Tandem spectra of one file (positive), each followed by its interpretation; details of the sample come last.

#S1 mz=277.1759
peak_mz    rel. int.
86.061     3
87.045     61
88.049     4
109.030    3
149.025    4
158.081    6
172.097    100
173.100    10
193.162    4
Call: Ion formula probably C12H25N2O5+. Confidence 0.90. Retention time: 183 s.

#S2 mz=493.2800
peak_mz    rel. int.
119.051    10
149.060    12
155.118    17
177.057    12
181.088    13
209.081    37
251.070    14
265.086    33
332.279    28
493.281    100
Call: Ion C28H37N4O4+, likely [M+H]+ of C28H36N4O4; structure open. A better scan would help confirm this. Confidence 0.76. Retention time: 183 s.
Candidates for C28H36N4O4 [M+H]+, with the chance of each: 0.28 O=C1C2c3cc(ccc3OC2c2ccc(O)cc2)C2CC(O)=NCCCN1CCCCNCCCN2 | 0.08 O=C1CC2NCCCNCCCCN(CCCN1)C(=O)C=Cc1ccc(O)c(c1)Oc1ccc2cc1 | 0.04 O=C1CC2NCCCNCCCCN(CCCN1)C(=O)C1c3c(cccc32)OC1c1ccc(O)cc1 | 0.60 none of these

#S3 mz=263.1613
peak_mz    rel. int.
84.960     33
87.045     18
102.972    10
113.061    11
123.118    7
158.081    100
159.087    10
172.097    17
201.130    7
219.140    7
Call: Ion formula probably C11H23N2O5+. Confidence 0.58. Retention time: 184 s.

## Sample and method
Organism: Zea mays
Instrument: Q-Exactive
Method: Q-Exactive LC-MS/MS
Health: healthy
Study: 3D-Maize I
Keywords: Maize, Metabolomics, LC-MS/MS
